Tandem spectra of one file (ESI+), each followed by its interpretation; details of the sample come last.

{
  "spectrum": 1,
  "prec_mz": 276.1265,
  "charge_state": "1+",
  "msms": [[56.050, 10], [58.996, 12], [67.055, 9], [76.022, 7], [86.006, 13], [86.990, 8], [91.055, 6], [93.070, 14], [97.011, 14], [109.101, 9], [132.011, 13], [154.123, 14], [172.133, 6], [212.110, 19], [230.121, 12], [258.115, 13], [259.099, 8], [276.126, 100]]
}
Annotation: [M+H]+ of C12H21NO4S; best candidate, uncertain: 2-(7-carboxyheptyl)-1,3-thiazolidine-4-carboxylic acid, O=C(O)CCCCCCCC1NC(C(=O)O)CS1. Confidence 0.68. It comes off at 137 s.
Chance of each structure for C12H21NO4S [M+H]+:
0.68 2-(7-carboxyheptyl)-1,3-thiazolidine-4-carboxylic acid, O=C(O)CCCCCCCC1NC(C(=O)O)CS1
0.32 other
Assigned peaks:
56.050 = C3H6N+
58.996 = C2H3S+
67.055 = C5H7+
76.022 = C2H6NS+
86.006 = C3H4NS+
86.990 = C3H3OS+
91.055 = C7H7+
93.070 = C7H9+
97.011 = C5H5S+
109.101 = C8H13+
132.011 = C4H6NO2S+
154.123 = C9H16NO+
172.133 = C9H18NO2+
212.110 = C11H18NOS+ loss of CH2O2 + H2O
230.121 = C11H20NO2S+ loss of CH2O2
258.115 = C12H20NO3S+ loss of H2O
259.099 = C12H19O4S+ loss of NH3
276.126 = C12H22NO4S+ (precursor)

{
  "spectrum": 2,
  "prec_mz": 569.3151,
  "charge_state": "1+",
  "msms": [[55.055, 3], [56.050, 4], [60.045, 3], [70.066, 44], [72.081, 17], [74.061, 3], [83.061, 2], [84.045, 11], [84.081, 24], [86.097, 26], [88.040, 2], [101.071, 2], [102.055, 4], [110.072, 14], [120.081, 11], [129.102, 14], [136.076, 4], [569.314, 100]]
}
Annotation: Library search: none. Candidate ion formulas, none certain: C39H41N2O2+, score 0.11. By mass alone: 120.081 C8H10N+, 102.055 C4H8NO2+, 101.071 C4H9N2O+, 86.097 C5H12N+, 84.081 C5H10N+, 84.045 C4H6NO+, 74.061 C3H8NO+, 72.081 C4H10N+, 70.066 C4H8N+, 60.045 C2H6NO+, 56.050 C3H6N+, 55.055 C4H7+. It comes off at 138 s.

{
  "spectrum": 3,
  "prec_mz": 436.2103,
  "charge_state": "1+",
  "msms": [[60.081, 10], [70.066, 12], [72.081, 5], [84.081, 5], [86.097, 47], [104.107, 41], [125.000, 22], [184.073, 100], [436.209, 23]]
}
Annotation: Best ion formula, uncertain: C19H35NO8P+. Confidence 0.66. It comes off at 139 s.
Assigned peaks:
60.081 = C3H10N+
70.066 = C4H8N+
72.081 = C4H10N+
84.081 = C5H10N+
86.097 = C5H12N+
104.107 = C5H14NO+
125.000 = C2H6O4P+
184.073 = C5H15NO4P+
436.209 = C19H35NO8P+ (precursor)

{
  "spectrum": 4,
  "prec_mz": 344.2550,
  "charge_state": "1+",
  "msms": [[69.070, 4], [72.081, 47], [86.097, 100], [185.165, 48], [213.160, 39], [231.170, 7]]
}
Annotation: Tentatively Val-Leu-Ile, CCC(C)C(NC(=O)C(CC(C)C)NC(=O)C(N)C(C)C)C(=O)O or a related isomer (C17H33N3O4, [M+H]+). Class: Polypeptides. Confidence 0.52. It comes off at 139 s.
Chance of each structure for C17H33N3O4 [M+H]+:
0.06 Val-Ile-Ile, CCC(C)C(NC(=O)C(NC(=O)C(N)C(C)C)C(C)CC)C(=O)O
0.04 Val-Ile-Leu, CCC(C)C(NC(=O)C(N)C(C)C)C(=O)NC(CC(C)C)C(=O)O
0.03 Val-Leu-Ile, CCC(C)C(NC(=O)C(CC(C)C)NC(=O)C(N)C(C)C)C(=O)O
0.87 other
Assigned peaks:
69.070 = C5H9+
72.081 = C4H10N+
86.097 = C5H12N+
185.165 = C10H21N2O+
213.160 = C11H21N2O2+
231.170 = C11H23N2O3+

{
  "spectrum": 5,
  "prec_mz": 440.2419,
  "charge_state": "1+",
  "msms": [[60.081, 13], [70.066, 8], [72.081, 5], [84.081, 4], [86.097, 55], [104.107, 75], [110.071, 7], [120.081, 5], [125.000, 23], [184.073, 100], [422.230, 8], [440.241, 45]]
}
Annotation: A weak lead: PC 11:0, C19H38NO8P, [M+H]+. Confidence 0.94. It comes off at 141 s.
Assigned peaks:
60.081 = C3H10N+
70.066 = C4H8N+
72.081 = C4H10N+
84.081 = C5H10N+
86.097 = C5H12N+
104.107 = C5H14NO+
120.081 = C8H10N+
125.000 = C2H6O4P+
184.073 = C5H15NO4P+
422.230 = C19H37NO7P+ loss of H2O
440.241 = C19H39NO8P+ (precursor)

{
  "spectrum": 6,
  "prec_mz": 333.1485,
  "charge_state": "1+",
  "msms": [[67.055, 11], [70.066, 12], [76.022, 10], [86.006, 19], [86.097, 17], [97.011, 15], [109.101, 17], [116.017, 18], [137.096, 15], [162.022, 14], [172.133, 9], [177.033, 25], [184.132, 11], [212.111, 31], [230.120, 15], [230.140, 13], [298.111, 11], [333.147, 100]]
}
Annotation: Best ion formula, uncertain: C14H25N2O5S+. Confidence 0.84. It comes off at 142 s.
Assigned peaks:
67.055 = C5H7+
70.066 = C4H8N+
76.022 = C2H6NS+
86.006 = C3H4NS+
86.097 = C5H12N+
97.011 = C5H5S+
109.101 = C8H13+
116.017 = C4H6NOS+
137.096 = C9H13O+
162.022 = C5H8NO3S+
172.133 = C9H18NO2+
177.033 = C5H9N2O3S+
212.111 = C11H18NOS+
230.140 = C11H20NO4+
298.111 = C14H20NO4S+ loss of H2O + NH3
333.147 = C14H25N2O5S+ (precursor)

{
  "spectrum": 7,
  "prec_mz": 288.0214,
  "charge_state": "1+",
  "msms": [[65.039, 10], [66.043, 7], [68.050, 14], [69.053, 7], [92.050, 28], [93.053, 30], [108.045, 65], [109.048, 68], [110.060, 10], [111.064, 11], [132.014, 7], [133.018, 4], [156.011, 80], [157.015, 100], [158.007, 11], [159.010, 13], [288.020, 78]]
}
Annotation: Likely formula C10H10ClN3O3S ([M+H]+, ion C10H11ClN3O3S+). This scan alone may not settle the call. Confidence 0.74. It comes off at 142 s.
Chance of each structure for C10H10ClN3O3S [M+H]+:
0.47 Cc1onc(NS(=O)(=O)c2ccc(N)cc2)c1Cl
0.53 other
Assigned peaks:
65.039 = C5H5+
68.050 = C4H6N+
92.050 = C6H6N+
108.045 = C6H6NO+
110.060 = C6H8NO+
156.011 = C6H6NO2S+
288.020 = C10H11ClN3O3S+ (precursor)

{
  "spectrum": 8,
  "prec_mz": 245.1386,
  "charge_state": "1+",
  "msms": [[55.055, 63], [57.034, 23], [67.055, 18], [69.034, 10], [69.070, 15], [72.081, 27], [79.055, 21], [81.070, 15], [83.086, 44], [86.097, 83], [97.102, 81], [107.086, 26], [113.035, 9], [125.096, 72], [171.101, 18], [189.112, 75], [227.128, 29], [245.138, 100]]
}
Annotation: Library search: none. No confident formula. Mass differences fit C6H10O5 to 83.086. By mass alone: 107.086 C8H11+, 97.102 C7H13+, 86.097 C5H12N+, 83.086 C6H11+, 81.070 C6H9+, 79.055 C6H7+, 72.081 C4H10N+, 69.070 C5H9+, 69.034 C4H5O+, 67.055 C5H7+, 57.034 C3H5O+, 55.055 C4H7+. It comes off at 142 s.

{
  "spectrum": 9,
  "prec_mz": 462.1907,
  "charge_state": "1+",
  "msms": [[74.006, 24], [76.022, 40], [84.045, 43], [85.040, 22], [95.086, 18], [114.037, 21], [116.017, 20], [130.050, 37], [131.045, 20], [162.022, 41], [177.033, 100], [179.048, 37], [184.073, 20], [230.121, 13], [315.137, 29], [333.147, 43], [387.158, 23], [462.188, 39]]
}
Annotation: Likely formula C19H31N3O8S ([M+H]+, ion C19H32N3O8S+). Confidence 0.86. It comes off at 143 s.
Chance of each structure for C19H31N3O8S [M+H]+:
0.08 CCCCCC1OC(=O)CC1SCC(NC(=O)CCC(N)C(=O)O)C(=O)NCC(=O)O (in silico)
0.03 CCCCC=CC(CC(=O)O)SCC(NC(=O)CCC(N)C(=O)O)C(=O)NCC(=O)O (in silico)
0.89 other
Assigned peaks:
74.006 = C2H4NS+
76.022 = C2H6NS+
84.045 = C4H6NO+
85.040 = C3H5N2O+
95.086 = C7H11+
114.037 = C5H8NS+
116.017 = C4H6NOS+
130.050 = C5H8NO3+
131.045 = C4H7N2O3+
162.022 = C5H8NO3S+
177.033 = C5H9N2O3S+
179.048 = C5H11N2O3S+
184.073 = C9H12O4+•
230.121 = C11H20NO2S+
315.137 = C14H23N2O4S+
333.147 = C14H25N2O5S+
387.158 = C17H27N2O6S+ loss of C2H5NO2
462.188 = C19H32N3O8S+ (precursor)

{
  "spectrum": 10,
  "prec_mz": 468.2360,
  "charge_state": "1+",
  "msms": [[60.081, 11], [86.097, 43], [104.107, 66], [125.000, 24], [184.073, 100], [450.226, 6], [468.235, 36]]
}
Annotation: A weak lead: LPC 12:2;O2, C20H38NO9P, [M+H]+. Confidence 0.77. It comes off at 144 s.
Assigned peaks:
60.081 = C3H10N+
86.097 = C5H12N+
104.107 = C5H14NO+
125.000 = C2H6O4P+
184.073 = C5H15NO4P+
450.226 = C20H37NO8P+ loss of H2O
468.235 = C20H39NO9P+ (precursor)

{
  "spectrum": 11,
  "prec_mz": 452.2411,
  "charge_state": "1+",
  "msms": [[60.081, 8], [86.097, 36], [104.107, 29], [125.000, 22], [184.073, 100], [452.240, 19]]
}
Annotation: Best ion formula, uncertain: C20H39NO8P+. Class: Glycerophospholipids. Confidence 0.88. It comes off at 145 s.
Assigned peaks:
60.081 = C3H10N+
86.097 = C5H12N+
104.107 = C5H14NO+
125.000 = C2H6O4P+
184.073 = C5H15NO4P+
452.240 = C20H39NO8P+ (precursor)

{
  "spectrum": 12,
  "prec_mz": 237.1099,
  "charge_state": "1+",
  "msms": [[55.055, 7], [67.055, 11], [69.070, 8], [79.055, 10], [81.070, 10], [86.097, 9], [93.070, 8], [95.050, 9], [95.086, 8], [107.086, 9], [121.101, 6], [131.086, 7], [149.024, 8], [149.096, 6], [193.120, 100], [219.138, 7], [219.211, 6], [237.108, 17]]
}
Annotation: Likely formula C11H18O4 ([M+Na]+, ion C11H18NaO4+). Another ion of the same compound would help confirm this. Confidence 0.85. It comes off at 146 s.
Assigned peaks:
55.055 = C4H7+
67.055 = C5H7+
69.070 = C5H9+
79.055 = C6H7+
81.070 = C6H9+
93.070 = C7H9+
95.050 = C6H7O+
95.086 = C7H11+
107.086 = C8H11+
121.101 = C9H13+
131.086 = C10H11+
149.096 = C10H13O+ loss of CH5NaO3
193.120 = C10H18NaO2+ loss of CO2
237.108 = C11H18NaO4+ (precursor)

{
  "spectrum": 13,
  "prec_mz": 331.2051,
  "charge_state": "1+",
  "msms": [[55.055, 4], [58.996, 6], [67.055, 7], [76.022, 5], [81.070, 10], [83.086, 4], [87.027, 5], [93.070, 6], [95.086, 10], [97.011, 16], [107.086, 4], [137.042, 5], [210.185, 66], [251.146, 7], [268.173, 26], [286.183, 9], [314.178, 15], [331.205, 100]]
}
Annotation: Likely formula C16H30N2O3S ([M+H]+, ion C16H31N2O3S+). Confidence 0.83. It comes off at 146 s.
Assigned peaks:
55.055 = C4H7+
58.996 = C2H3S+
67.055 = C5H7+
76.022 = C2H6NS+
81.070 = C6H9+
83.086 = C6H11+
87.027 = C4H7S+
93.070 = C7H9+
95.086 = C7H11+
97.011 = C5H5S+
107.086 = C8H11+
137.042 = C8H9S+
210.185 = C13H24NO+
251.146 = C15H23OS+ loss of CH8N2O2
268.173 = C15H26NOS+ loss of CH5NO2
286.183 = C15H28NO2S+ loss of CH3NO
314.178 = C16H28NO3S+ loss of NH3
331.205 = C16H31N2O3S+ (precursor)

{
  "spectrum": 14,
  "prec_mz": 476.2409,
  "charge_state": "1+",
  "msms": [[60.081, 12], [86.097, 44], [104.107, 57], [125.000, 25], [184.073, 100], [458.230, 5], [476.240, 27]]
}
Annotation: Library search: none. Candidate ion formulas, none certain: C22H39NO8P+, score 0.74. The first would be C22H38NO8P as [M+H]+. Under C22H39NO8P+: fragments: 458.230 C22H37NO7P+, 184.073 C5H15NO4P+, 125.000 C2H6O4P+, 104.107 C5H14NO+, 86.097 C5H12N+, 60.081 C3H10N+. It comes off at 147 s.

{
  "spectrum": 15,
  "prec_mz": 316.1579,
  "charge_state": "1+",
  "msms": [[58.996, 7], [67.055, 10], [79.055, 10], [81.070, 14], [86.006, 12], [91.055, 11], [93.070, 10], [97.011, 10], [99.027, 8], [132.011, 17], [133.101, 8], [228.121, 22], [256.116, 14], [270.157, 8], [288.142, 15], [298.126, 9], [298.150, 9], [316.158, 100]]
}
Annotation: Best ion formula, uncertain: C15H26NO4S+. This scan alone may not settle the call. Confidence 0.90. It comes off at 148 s.
Assigned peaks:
58.996 = C2H3S+
67.055 = C5H7+
79.055 = C6H7+
81.070 = C6H9+
86.006 = C3H4NS+
91.055 = C7H7+
93.070 = C7H9+
97.011 = C5H5S+
99.027 = C5H7S+
132.011 = C4H6NO2S+
133.101 = C10H13+
298.126 = C15H22O4S+•
298.150 = C15H24NO3S+ loss of H2O
316.158 = C15H26NO4S+ (precursor)

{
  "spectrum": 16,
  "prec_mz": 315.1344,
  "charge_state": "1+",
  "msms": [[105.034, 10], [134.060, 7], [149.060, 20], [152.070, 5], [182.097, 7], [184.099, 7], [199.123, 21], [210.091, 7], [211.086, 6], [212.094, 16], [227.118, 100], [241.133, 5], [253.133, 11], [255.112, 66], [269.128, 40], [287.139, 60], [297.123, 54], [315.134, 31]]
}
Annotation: Tentatively C=CC1=C(C)C(=O)NC1=Cc1[nH]c(C=O)c(CCC(=O)O)c1C or a related isomer (C17H18N2O4, [M+H]+). Class: Tetrapyrroles and derivatives. Confidence 0.51. It comes off at 149 s.
Chance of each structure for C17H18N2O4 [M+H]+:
0.41 C=CC1=C(C)C(=O)NC1=Cc1[nH]c(C=O)c(CCC(=O)O)c1C
0.23 C=CC1=C(C)C(=Cc2[nH]c(C=O)c(CCC(=O)O)c2C)NC1=O
0.36 other
Assigned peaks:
105.034 = C7H5O+
134.060 = C8H8NO+
149.060 = C9H9O2+
152.070 = C8H10NO2+
182.097 = C13H12N+
199.123 = C13H15N2+
210.091 = C14H12NO+
211.086 = C13H11N2O+
212.094 = C13H12N2O+•
227.118 = C14H15N2O+ loss of C3H4O3
241.133 = C15H17N2O+ loss of C2H2O3
253.133 = C16H17N2O+ loss of CH2O3
255.112 = C15H15N2O2+ loss of C2H4O2
269.128 = C16H17N2O2+ loss of CH2O2
287.139 = C16H19N2O3+ loss of CO
297.123 = C17H17N2O3+ loss of H2O
315.134 = C17H19N2O4+ (precursor)

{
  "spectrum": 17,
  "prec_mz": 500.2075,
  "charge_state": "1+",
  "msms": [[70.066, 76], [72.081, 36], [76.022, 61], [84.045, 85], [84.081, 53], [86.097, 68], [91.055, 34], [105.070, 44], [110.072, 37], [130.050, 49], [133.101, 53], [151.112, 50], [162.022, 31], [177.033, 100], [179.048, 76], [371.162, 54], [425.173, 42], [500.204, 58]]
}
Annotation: Best ion formula, uncertain: C22H34N3O8S+. Class: Carboxylic acids and derivatives. Confidence 0.56. It comes off at 149 s.
Chance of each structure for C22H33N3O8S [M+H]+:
0.11 CCCC=CC=CC=CC(CC(=O)O)SCC(NC(=O)CCC(N)C(=O)O)C(=O)NCC(=O)O (in silico)
0.89 other
Assigned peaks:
70.066 = C4H8N+
72.081 = C4H10N+
76.022 = C2H6NS+
84.045 = C4H6NO+
84.081 = C5H10N+
86.097 = C5H12N+
91.055 = C7H7+
105.070 = C8H9+
110.072 = C5H8N3+
130.050 = C5H8NO3+
133.101 = C10H13+
151.112 = C10H15O+
162.022 = C5H8NO3S+
177.033 = C5H9N2O3S+
425.173 = C20H29N2O6S+ loss of C2H5NO2
500.204 = C22H34N3O8S+ (precursor)

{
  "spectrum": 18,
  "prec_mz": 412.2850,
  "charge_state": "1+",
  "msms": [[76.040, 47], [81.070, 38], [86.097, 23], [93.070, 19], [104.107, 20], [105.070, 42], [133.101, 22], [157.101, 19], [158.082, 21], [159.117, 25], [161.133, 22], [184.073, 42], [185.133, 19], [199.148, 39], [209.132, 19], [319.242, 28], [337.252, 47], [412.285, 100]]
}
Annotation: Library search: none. No confident formula. By mass alone: 161.133 C12H17+, 159.117 C12H15+, 157.101 C12H13+, 133.101 C10H13+, 105.070 C8H9+, 104.107 C5H14NO+, 93.070 C7H9+, 86.097 C5H12N+, 81.070 C6H9+, 76.040 C2H6NO2+. It comes off at 150 s.

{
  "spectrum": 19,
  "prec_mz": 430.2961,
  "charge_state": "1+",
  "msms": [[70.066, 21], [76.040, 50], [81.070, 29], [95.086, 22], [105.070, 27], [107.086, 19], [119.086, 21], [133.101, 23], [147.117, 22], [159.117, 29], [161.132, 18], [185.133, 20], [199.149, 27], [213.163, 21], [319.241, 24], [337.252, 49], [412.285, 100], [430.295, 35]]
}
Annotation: The ion is C26H40NO4+. Class: Steroids and steroid derivatives. This scan alone may not settle the call. Confidence 0.96. It comes off at 150 s.
Assigned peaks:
70.066 = C4H8N+
76.040 = C2H6NO2+
81.070 = C6H9+
95.086 = C7H11+
105.070 = C8H9+
107.086 = C8H11+
119.086 = C9H11+
133.101 = C10H13+
147.117 = C11H15+
159.117 = C12H15+
161.132 = C12H17+
185.133 = C14H17+
199.149 = C15H19+
213.163 = C16H21+
337.252 = C24H33O+ loss of C2H7NO3
412.285 = C26H38NO3+ loss of H2O
430.295 = C26H40NO4+ (precursor)

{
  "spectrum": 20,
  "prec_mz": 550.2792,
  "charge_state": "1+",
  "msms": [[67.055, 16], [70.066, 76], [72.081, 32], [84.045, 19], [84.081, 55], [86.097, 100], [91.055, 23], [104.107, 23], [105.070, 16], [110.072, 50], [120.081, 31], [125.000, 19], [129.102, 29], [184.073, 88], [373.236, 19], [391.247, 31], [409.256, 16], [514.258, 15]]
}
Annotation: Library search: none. No confident formula. By mass alone: 120.081 C8H10N+, 105.070 C8H9+, 104.107 C5H14NO+, 91.055 C7H7+, 86.097 C5H12N+, 84.081 C5H10N+, 84.045 C4H6NO+, 72.081 C4H10N+, 70.066 C4H8N+, 67.055 C5H7+. It comes off at 151 s.

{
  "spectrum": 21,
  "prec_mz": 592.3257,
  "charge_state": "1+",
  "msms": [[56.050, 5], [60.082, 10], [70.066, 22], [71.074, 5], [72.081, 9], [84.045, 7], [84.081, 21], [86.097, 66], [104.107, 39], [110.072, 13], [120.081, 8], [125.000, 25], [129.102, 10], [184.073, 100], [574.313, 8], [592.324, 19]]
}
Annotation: Tentatively 2-(prostaglandin H2)-glycero-3-phosphocholine, CCCCCC(O)C=CC1C2CC(OO2)C1CC=CCCCC(=O)OC(CO)COP(=O)([O-])OCC[N+](C)(C)C or a related isomer (C28H50NO10P, [M+H]+). Class: Fatty Acyls. Confidence 0.51. It comes off at 151 s.
Chance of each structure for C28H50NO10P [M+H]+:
0.16 2-(prostaglandin H2)-glycero-3-phosphocholine, CCCCCC(O)C=CC1C2CC(OO2)C1CC=CCCCC(=O)OC(CO)COP(=O)([O-])OCC[N+](C)(C)C
0.12 2-(prostaglandin E2)-glycero-3-phosphocholine, CCCCCC(O)C=CC1C(O)CC(=O)C1CC=CCCCC(=O)OC(CO)COP(=O)([O-])OCC[N+](C)(C)C
0.72 other
Assigned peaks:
56.050 = C3H6N+
60.082 = C3H10N+
70.066 = C4H8N+
72.081 = C4H10N+
84.045 = C4H6NO+
84.081 = C5H10N+
86.097 = C5H12N+
104.107 = C5H14NO+
120.081 = C8H10N+
125.000 = C2H6O4P+
184.073 = C5H15NO4P+
574.313 = C28H49NO9P+ loss of H2O
592.324 = C28H51NO10P+ (precursor)

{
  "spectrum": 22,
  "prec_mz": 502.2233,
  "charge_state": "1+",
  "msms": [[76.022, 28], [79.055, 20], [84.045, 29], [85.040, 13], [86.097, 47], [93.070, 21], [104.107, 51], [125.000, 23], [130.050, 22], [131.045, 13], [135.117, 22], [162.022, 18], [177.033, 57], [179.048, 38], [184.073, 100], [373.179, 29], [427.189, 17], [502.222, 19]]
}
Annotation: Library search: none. No confident formula. By mass alone: 135.117 C10H15+, 130.050 C5H8NO3+, 104.107 C5H14NO+, 93.070 C7H9+, 86.097 C5H12N+, 85.040 C3H5N2O+, 84.045 C4H6NO+, 79.055 C6H7+. It comes off at 151 s.

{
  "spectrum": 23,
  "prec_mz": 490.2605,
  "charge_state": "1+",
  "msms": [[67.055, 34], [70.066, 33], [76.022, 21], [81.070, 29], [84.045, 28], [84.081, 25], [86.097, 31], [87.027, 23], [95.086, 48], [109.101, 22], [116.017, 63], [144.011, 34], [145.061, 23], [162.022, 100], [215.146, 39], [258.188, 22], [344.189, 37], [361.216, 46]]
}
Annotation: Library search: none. Candidate ion formulas, none certain: C27H40NO5S+, score 0.63. Under C27H40NO5S+: assigned ions: 361.216 C25H29O2+, 344.189 C17H30NO4S+, 258.188 C14H28NOS+, 215.146 C12H23OS+, 162.022 C5H8NO3S+, 144.011 C5H6NO2S+, 116.017 C4H6NOS+, 109.101 C8H13+, 95.086 C7H11+, 87.027 C4H7S+, 86.097 C5H12N+, 84.081 C5H10N+, 84.045 C4H6NO+, 81.070 C6H9+, 76.022 C2H6NS+, 70.066 C4H8N+, 67.055 C5H7+. It comes off at 152 s.

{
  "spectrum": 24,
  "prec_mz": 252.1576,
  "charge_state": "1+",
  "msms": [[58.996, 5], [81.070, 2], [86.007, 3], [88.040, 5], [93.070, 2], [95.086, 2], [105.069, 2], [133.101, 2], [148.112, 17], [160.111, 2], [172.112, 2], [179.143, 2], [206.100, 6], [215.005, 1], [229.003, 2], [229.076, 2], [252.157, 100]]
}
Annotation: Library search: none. No confident formula. By mass alone: 148.112 C10H14N+, 95.086 C7H11+, 88.040 C3H6NO2+, 81.070 C6H9+. It comes off at 152 s.

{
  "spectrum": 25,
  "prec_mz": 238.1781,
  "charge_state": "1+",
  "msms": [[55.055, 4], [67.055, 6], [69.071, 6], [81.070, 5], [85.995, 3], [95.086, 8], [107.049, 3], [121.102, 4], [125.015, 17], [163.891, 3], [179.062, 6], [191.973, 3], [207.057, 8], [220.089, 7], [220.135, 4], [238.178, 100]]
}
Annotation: The ion is C12H25NNaO2+. Another ion of the same compound would help confirm this. It comes off at 153 s.

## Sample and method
MS platform: Q Exactive Plus
Method: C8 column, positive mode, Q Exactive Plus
Run type: pooled QC
Dataset: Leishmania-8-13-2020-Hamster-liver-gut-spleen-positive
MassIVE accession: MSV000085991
